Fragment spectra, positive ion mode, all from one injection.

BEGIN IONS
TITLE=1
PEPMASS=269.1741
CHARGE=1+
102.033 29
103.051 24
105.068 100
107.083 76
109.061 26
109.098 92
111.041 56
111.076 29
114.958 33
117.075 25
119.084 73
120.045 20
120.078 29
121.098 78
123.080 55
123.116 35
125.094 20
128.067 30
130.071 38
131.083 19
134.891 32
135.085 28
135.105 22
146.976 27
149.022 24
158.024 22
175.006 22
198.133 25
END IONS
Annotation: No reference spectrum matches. No formula scored well. Neutral losses: C6H10O4 to 123.116. tR 1360 s.

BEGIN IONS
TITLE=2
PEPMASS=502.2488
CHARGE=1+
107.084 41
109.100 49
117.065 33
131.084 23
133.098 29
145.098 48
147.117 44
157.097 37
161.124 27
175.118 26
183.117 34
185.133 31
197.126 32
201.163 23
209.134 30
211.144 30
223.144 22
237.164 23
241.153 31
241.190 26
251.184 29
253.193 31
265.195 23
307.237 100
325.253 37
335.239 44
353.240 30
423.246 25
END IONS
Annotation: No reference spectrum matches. No formula scored well. Small ions: 157.097 C7H13N2O2+, 147.117 C11H15+, 145.098 C6H13N2O2+. tR 1363 s.

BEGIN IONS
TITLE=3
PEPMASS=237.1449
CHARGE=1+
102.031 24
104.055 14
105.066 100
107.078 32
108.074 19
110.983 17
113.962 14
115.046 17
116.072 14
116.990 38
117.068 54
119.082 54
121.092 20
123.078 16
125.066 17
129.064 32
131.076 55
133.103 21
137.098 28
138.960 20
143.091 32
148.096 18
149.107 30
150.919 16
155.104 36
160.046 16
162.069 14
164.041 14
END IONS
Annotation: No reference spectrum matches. No formula scored well. Small ions: 119.082 C4H11N2O2+, 105.066 C3H9N2O2+. tR 1367 s.

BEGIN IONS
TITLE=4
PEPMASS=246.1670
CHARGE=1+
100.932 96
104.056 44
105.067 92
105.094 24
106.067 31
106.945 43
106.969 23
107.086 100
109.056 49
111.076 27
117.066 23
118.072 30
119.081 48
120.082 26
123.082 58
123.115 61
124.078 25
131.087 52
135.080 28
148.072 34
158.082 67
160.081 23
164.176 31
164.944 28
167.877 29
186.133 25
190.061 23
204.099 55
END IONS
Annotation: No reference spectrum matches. No formula scored well. tR 1368 s.

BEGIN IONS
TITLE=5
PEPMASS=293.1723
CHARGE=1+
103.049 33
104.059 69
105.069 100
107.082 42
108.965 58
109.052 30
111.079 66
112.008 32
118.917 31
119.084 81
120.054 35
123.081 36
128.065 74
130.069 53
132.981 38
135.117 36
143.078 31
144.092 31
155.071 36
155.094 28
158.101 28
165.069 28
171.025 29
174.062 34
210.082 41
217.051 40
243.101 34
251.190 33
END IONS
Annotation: Ion formula probably C15H26NaO4+. This ion alone may not settle the call. Much of the strong signal is not assigned to this ion. tR 1369 s.

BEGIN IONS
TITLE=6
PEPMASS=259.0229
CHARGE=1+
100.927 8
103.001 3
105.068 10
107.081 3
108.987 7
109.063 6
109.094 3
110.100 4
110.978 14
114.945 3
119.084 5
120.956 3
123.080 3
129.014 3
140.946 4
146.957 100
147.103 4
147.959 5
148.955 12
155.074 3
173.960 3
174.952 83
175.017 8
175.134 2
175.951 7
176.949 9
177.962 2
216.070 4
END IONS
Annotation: Reads as inorganic or metal-containing ion. tR 1370 s.

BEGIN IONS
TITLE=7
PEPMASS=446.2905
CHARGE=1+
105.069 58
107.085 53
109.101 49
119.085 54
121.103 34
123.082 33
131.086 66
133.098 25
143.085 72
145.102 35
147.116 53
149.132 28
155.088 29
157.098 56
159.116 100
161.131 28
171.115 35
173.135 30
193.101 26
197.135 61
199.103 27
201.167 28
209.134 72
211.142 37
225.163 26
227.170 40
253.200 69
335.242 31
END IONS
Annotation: Composition C26H40NO5+; not identified further. tR 1371 s.

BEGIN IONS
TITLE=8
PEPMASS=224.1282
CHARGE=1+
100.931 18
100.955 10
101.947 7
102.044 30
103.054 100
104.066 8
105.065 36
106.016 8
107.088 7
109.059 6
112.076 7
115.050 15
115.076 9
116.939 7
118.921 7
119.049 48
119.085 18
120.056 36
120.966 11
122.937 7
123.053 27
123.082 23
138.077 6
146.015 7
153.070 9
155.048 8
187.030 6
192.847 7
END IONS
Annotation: Composition C12H18NO3+; not identified further. tR 1372 s.

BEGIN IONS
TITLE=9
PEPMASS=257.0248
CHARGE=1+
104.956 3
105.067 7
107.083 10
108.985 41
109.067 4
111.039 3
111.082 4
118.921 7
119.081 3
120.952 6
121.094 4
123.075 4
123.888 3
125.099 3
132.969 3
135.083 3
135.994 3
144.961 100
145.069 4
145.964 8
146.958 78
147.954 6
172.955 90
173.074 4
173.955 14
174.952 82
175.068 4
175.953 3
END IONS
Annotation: Reads as inorganic or metal-containing ion. tR 1373 s.

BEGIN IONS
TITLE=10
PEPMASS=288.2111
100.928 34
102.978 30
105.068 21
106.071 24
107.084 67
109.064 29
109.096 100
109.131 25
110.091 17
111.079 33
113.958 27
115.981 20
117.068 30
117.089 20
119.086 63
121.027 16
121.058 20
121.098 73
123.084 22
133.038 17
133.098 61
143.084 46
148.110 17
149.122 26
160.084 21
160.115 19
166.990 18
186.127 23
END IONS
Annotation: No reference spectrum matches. No formula scored well. tR 1374 s.

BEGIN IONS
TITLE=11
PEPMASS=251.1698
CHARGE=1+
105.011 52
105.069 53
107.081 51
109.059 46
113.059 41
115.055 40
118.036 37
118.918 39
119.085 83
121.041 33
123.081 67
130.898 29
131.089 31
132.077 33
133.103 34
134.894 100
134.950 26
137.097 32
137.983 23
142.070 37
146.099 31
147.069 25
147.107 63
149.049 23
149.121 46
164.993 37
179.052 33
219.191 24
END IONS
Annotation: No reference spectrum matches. No formula scored well. tR 1378 s.

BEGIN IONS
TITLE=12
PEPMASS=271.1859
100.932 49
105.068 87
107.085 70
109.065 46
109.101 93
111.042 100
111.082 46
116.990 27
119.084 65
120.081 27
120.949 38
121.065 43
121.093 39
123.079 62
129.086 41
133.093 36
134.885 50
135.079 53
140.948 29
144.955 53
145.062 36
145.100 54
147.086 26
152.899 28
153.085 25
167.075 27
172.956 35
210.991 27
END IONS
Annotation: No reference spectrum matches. No formula scored well. Small ions: 109.101 C8H13+. tR 1379 s.

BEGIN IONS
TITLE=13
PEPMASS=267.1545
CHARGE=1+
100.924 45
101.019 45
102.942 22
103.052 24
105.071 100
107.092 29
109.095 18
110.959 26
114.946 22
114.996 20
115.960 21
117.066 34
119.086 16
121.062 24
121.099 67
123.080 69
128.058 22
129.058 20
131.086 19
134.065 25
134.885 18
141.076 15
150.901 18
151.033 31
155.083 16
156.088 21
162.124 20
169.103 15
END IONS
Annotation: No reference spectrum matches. No formula scored well. Small ions: 162.124 C6H16N3O2+, 119.086 C9H11+, 117.066 C4H9N2O2+. tR 1383 s.

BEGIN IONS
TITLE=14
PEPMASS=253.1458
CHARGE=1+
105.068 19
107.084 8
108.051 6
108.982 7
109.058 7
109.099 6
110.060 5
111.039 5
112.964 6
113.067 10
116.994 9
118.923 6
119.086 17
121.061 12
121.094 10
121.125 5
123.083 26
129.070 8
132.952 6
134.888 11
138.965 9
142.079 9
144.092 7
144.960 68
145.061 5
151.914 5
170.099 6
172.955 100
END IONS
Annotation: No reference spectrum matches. No formula scored well. tR 1385 s.

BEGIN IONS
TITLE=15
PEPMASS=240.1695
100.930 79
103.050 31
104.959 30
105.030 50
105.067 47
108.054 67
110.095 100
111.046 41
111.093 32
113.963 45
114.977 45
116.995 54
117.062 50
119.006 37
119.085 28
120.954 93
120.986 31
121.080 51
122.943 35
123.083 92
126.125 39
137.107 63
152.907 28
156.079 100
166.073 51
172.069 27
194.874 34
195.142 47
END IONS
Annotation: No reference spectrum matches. No formula scored well. Small ions: 137.107 C8H13N2+, 103.050 C3H7N2O2+. tR 1386 s.

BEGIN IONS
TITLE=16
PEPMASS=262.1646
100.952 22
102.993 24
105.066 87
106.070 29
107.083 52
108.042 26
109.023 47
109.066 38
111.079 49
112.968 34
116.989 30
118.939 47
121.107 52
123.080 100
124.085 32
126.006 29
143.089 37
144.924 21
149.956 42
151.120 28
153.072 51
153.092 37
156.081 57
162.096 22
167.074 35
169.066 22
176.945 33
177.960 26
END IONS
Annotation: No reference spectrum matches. No formula scored well. tR 1388 s.

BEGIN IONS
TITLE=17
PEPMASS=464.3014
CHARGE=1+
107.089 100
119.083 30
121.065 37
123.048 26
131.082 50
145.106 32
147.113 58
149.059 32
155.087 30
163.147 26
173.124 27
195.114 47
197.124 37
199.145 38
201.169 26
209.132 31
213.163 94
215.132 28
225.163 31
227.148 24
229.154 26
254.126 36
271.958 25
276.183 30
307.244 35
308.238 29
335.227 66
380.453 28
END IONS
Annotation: Ion formula probably C26H42NO6+. This scan alone may not settle the call. Much of the strong signal is not assigned to this ion. tR 1389 s.

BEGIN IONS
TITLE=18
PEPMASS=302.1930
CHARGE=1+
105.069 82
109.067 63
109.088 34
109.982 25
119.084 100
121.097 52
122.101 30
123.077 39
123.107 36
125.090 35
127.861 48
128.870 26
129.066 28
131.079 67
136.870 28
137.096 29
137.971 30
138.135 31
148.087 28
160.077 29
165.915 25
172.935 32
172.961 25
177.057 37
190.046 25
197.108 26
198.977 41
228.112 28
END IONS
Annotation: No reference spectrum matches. No formula scored well. tR 1391 s.

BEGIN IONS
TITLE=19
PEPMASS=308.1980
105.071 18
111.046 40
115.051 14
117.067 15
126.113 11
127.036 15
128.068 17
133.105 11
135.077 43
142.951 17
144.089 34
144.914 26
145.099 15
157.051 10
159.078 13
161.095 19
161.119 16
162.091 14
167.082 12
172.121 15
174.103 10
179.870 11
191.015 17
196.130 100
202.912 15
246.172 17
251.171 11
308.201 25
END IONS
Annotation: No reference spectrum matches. No formula scored well. Small ions: 174.103 C10H12N3+, 167.082 C8H11N2O2+. tR 1392 s.

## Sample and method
Listed for the study as a whole: rat, mouse
Acquired on: 6530 QTOF/MS
Preparation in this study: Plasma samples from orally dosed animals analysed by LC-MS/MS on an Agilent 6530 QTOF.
Time: 2 h
Material: plasma
Project: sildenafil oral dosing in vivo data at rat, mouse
